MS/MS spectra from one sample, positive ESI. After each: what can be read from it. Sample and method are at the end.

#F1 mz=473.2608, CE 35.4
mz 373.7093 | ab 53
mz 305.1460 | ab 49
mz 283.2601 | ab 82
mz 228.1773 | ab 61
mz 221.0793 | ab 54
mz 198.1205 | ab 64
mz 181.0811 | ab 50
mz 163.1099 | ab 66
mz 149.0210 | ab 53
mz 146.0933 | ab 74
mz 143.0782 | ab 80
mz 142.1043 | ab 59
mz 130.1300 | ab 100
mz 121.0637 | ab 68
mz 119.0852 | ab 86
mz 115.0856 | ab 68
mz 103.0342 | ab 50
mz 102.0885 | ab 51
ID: Best ion formula, uncertain: C22H43NaO7P+. This ion alone may not settle the call. Retention 239 s.

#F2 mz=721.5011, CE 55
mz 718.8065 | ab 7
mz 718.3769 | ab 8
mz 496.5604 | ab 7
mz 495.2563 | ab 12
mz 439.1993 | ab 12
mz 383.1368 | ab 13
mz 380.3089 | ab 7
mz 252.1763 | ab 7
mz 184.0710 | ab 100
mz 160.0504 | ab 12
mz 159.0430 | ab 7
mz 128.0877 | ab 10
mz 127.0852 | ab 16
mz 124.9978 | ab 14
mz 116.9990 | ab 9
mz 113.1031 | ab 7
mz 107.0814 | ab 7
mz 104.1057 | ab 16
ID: Fragments with one fitting formula: 127.0852 C6H11N2O+, 104.1057 C5H14NO+. Commonly read as 104.1057 (choline), though other structures fit. No confident formula. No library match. Retention 215 s.

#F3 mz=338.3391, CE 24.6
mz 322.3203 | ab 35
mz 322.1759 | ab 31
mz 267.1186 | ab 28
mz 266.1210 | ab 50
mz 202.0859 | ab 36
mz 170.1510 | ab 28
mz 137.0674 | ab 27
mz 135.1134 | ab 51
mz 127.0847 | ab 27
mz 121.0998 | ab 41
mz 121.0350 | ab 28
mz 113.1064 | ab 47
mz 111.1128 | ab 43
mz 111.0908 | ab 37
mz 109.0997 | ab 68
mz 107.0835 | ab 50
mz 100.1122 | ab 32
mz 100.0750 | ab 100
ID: Best ion formula, uncertain: C22H44NO+. Much of the strong signal is not assigned to this ion. Retention 188 s.

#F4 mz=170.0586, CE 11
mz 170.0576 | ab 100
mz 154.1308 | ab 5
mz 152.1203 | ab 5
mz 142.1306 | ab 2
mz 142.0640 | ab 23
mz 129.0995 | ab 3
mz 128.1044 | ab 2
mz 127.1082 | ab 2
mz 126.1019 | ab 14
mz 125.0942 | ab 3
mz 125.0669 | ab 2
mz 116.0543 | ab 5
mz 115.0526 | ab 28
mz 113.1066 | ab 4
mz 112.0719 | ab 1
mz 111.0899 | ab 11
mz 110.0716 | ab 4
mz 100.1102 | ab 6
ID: Best ion formula, uncertain: C11H8NO+. May be an in-source fragment. Retention 371 s.

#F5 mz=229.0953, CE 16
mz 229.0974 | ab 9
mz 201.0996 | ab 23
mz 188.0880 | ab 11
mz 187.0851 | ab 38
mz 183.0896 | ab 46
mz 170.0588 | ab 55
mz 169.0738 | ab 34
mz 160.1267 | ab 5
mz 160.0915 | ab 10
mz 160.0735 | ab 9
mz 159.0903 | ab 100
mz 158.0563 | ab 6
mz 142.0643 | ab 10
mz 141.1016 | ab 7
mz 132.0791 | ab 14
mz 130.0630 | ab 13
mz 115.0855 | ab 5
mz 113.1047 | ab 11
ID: Tentatively N-Acetyltryptophan, CC(=O)NC(Cc1c[nH]c2ccccc12)C(=O)O (C13H14N2O3, [M+H-H2O]+). Likely class: Carboxylic acids and derivatives. Confidence 0.65. Retention 368 s.
Fragment ions: 130.0630 = C9H8N+ (C4H5NO2 lost); 132.0791 = C9H10N+ (C4H3NO2 lost); 142.0643 = C10H8N+ (C3H5NO2 lost); 159.0903 = C10H11N2+ (C3H2O2 lost); 160.0735 = C10H10NO+ (C3H3NO lost); 169.0738 = C11H9N2+ (C2H4O2 lost); 170.0588 = C11H8NO+ (C2H5NO lost); 183.0896 = C12H11N2+ (CH2O2 lost); 187.0851 = C11H11N2O+ (C2H2O lost); 201.0996 = C12H13N2O+ (CO lost)
Ranked candidates for C13H14N2O3 [M+H-H2O]+: N-Acetyltryptophan, CC(=O)NC(Cc1c[nH]c2ccccc12)C(=O)O 0.65; none of these 0.35

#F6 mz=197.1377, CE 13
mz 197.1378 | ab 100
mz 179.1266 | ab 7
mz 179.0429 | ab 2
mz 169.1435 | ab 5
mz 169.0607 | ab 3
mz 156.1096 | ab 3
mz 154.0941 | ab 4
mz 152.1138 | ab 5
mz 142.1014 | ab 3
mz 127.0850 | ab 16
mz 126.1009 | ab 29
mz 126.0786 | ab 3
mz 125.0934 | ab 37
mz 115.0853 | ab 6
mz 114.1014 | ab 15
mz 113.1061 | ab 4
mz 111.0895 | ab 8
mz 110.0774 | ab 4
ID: Precursor loses H2O to 179.1266, CO to 169.1435. Formula candidates: C9H17N4O+, score 0.80. Under C9H17N4O+: fragment formulas: 179.1266 C9H15N4+, 169.1435 C8H17N4+, 127.0850 C6H11N2O+, 126.1009 C6H12N3+, 115.0853 C5H11N2O+, 114.1014 C5H12N3+, 113.1061 C6H13N2+, 111.0895 C6H11N2+. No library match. Retention 315 s.

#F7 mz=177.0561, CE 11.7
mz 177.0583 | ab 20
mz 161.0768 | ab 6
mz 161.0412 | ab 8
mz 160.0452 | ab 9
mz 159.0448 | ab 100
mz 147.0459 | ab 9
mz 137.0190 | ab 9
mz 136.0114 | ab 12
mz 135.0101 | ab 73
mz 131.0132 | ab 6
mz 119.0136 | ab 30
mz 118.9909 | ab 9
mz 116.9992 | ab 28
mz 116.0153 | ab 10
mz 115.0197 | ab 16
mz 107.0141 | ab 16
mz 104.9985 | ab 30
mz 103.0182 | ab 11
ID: Likely aluminium adduct ion: AlC5H12NO4+. Confidence 0.73. Retention 237 s.

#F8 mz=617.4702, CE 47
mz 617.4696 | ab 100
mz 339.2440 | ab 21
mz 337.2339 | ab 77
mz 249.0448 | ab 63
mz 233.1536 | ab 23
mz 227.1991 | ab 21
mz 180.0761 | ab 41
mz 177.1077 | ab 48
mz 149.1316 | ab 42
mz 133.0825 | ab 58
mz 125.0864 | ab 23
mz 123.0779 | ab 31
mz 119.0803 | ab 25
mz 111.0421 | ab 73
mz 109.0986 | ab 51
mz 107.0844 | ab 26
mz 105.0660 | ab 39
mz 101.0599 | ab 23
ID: Fragments with one fitting formula: 119.0803 C4H11N2O2+, 107.0844 C8H11+. No confident formula. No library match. Retention 158 s.

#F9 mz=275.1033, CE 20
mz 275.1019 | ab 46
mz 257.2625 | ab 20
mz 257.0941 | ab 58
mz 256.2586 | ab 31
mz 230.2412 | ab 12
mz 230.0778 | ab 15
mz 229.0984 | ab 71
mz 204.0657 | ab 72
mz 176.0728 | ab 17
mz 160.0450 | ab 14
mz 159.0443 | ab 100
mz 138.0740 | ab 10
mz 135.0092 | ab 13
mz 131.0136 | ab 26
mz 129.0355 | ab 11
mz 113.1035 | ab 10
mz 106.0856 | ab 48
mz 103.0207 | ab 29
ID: Precursor loses CH2O2 to 229.0984. No confident formula. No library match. Retention 216 s.

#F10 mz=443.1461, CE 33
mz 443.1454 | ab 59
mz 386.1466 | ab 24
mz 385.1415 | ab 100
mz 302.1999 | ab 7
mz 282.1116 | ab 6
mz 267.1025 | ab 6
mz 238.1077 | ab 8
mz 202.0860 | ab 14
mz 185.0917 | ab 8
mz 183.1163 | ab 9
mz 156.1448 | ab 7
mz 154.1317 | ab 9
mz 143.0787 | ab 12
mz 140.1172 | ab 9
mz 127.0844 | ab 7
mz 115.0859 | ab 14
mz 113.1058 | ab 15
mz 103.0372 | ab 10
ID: Fragments with one fitting formula: 154.1317 C8H16N3+, 113.1058 C6H13N2+. No confident formula. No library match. Retention 361 s.

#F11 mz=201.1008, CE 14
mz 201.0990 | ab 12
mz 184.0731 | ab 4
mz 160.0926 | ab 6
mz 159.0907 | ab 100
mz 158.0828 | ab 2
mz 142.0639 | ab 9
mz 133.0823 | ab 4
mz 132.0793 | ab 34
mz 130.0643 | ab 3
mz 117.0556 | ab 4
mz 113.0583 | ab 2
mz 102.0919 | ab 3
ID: Ion C12H13N2O+, likely [M+H]+ of C12H12N2O; structure open. This scan alone may not settle the call. Confidence 0.72. Retention 367 s.
Fragment ions: 132.0793 = C9H10N+ (C3H3NO lost); 142.0639 = C10H8N+ (C2H5NO lost); 159.0907 = C10H11N2+ (C2H2O lost); 184.0731 = C12H10NO+ (NH3 lost); 201.0990 = precursor

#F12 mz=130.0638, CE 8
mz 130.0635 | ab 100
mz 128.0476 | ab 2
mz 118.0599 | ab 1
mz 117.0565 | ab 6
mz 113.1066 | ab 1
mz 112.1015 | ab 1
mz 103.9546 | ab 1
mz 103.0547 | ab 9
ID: The ion is C9H8N+. May be an in-source fragment. Retention 367 s.

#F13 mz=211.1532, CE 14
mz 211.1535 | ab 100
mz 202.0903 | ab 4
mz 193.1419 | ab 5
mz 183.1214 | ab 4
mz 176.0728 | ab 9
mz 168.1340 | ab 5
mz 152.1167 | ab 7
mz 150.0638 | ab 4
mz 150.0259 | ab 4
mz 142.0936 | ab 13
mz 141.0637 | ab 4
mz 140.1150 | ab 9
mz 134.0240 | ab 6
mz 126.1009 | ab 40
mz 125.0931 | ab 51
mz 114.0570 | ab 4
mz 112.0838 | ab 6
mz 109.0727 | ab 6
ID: Fragments with one fitting formula: 152.1167 C8H14N3+, 126.1009 C6H12N3+. Formula candidates: C10H19N4O+, score 0.36. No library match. Retention 254 s.

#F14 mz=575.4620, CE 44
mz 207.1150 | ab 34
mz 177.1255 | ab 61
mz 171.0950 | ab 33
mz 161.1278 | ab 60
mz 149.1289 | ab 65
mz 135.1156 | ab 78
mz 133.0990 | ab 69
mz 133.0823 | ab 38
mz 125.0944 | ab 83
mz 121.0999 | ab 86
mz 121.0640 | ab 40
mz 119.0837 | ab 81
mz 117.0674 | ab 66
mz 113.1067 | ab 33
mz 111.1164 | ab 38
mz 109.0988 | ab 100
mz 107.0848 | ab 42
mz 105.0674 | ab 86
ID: Fragments with one fitting formula: 135.1156 C10H15+, 125.0944 C8H13O+, 121.0999 C9H13+. No confident formula. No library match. Retention 159 s.

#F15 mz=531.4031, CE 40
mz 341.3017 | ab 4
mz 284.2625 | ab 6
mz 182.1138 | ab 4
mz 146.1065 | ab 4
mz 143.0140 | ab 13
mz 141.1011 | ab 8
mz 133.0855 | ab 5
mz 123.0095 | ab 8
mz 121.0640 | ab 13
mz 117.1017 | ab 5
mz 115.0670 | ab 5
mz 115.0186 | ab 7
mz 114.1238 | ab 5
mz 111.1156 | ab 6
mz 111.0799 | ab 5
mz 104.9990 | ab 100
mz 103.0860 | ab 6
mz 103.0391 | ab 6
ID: Fragments with one fitting formula: 141.1011 C7H13N2O+, 111.1156 C8H15+. Formula candidates: C30H59O5S+, score 0.08. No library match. Retention 231 s.

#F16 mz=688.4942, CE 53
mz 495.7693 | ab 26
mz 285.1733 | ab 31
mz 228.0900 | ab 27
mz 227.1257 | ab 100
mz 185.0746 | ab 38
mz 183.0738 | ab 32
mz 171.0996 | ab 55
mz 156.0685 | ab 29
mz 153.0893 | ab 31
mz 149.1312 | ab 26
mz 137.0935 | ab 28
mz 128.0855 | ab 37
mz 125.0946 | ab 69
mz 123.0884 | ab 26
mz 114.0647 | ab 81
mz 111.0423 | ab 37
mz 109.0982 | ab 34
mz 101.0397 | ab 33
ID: Fragments with one fitting formula: 171.0996 C9H15O3+, 153.0893 C9H13O2+, 149.1312 C11H17+, 125.0946 C8H13O+, 114.0647 C4H8N3O+. No confident formula. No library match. Retention 162 s.

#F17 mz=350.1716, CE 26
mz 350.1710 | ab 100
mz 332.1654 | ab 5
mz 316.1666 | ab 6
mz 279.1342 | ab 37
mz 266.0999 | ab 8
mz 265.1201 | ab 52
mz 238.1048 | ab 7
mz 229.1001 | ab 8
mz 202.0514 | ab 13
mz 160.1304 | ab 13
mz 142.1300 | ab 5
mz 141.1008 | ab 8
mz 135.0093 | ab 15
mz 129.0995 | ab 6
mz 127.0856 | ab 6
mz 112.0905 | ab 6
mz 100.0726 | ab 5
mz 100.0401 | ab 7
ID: Fragments with one fitting formula: 141.1008 C7H13N2O+, 127.0856 C6H11N2O+. No confident formula. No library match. Retention 253 s.

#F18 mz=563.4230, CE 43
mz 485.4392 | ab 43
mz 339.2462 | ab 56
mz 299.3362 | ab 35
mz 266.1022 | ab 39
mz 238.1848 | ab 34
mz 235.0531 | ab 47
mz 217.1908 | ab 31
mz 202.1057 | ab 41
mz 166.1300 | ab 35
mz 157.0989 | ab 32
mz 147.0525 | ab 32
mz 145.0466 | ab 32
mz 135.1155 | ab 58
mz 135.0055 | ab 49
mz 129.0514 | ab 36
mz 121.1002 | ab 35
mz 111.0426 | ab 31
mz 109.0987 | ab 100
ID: Fragments with one fitting formula: 135.1155 C10H15+, 121.1002 C9H13+, 111.0426 C6H7O2+. No confident formula. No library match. Retention 162 s.

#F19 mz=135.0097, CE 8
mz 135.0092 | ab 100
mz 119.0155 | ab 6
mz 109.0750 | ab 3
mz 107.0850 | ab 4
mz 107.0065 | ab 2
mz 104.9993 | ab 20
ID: Precursor loses CH2O to 104.9993. No confident formula. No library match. Retention 205 s.

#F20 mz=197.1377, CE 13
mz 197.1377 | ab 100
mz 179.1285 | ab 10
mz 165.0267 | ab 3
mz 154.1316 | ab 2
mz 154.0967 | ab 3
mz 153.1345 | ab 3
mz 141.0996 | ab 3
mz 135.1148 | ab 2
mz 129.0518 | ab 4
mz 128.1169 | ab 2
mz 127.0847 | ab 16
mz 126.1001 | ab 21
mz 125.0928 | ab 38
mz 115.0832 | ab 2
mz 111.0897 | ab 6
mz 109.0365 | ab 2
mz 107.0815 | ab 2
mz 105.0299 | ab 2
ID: Fragments with one fitting formula: 128.1169 C6H14N3+, 127.0847 C6H11N2O+. No confident formula. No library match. Retention 245 s.

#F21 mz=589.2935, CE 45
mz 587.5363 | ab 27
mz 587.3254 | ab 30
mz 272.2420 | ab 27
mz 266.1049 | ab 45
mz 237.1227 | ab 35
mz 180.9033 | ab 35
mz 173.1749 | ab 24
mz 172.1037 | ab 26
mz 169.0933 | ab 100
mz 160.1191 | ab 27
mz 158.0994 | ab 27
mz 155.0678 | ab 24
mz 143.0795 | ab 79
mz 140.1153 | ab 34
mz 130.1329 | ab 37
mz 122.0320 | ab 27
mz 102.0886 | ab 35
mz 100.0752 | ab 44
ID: Fragments with one fitting formula: 143.0795 C6H11N2O2+. No confident formula. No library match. Retention 309 s.

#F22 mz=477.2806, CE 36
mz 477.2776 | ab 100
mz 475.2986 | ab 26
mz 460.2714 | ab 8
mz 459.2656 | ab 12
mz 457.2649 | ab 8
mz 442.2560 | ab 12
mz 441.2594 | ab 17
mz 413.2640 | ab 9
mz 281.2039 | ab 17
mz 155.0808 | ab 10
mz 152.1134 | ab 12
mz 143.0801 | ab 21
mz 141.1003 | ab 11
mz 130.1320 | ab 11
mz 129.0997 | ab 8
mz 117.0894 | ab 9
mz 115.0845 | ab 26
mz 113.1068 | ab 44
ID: Precursor loses CH2O2 + H2O to 413.2640. Fragments with one fitting formula: 143.0801 C6H11N2O2+, 141.1003 C7H13N2O+, 130.1320 C6H16N3+, 117.0894 C6H13O2+. No confident formula. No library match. Retention 340 s.

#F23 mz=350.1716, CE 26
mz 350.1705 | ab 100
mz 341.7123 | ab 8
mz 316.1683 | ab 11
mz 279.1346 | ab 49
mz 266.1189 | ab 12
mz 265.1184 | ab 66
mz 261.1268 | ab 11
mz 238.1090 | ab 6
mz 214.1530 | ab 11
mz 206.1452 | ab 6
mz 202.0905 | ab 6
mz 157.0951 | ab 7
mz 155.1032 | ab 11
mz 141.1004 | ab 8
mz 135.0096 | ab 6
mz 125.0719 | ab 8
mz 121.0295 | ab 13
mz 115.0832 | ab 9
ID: Formula candidates: C14H28N3O5S+, score 0.78. If right, neutral C14H27N3O5S, [M+H]+. Under C14H28N3O5S+: main product ions: 279.1346 C11H23N2O4S+, 265.1184 C10H21N2O4S+, 238.1090 C9H20NO4S+, 214.1530 C10H20N3O2+, 157.0951 C7H13N2O2+, 141.1004 C7H13N2O+, 135.0096 C4H7O3S+. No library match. Retention 207 s.

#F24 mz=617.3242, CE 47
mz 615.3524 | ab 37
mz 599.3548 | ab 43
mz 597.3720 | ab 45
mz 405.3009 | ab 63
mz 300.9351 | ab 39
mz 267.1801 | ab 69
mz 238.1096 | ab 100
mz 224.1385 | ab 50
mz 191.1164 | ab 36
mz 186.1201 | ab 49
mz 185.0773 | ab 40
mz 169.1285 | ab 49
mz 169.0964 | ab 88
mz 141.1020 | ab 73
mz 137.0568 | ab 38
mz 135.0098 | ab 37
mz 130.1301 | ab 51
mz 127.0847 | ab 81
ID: Fragments with one fitting formula: 127.0847 C6H11N2O+. No confident formula. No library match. Retention 309 s.

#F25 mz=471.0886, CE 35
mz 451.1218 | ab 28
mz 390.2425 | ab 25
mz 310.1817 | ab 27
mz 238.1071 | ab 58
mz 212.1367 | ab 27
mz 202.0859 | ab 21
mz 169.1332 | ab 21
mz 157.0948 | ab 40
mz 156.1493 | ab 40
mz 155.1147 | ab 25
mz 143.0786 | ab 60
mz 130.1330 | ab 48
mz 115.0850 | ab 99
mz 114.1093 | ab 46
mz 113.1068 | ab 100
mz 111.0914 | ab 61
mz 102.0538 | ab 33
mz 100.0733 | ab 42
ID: Fragments with one fitting formula: 115.0850 C5H11N2O+, 102.0538 C4H8NO2+. No confident formula. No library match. Retention 320 s.

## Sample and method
Organism: Homo sapiens
Mass spectrometer: Agilent 6550 QTOF
Method: HILIC positive mode
Material: follicular fluid
This injection: sample source: Follicular fluid; fertility status: Control
Project: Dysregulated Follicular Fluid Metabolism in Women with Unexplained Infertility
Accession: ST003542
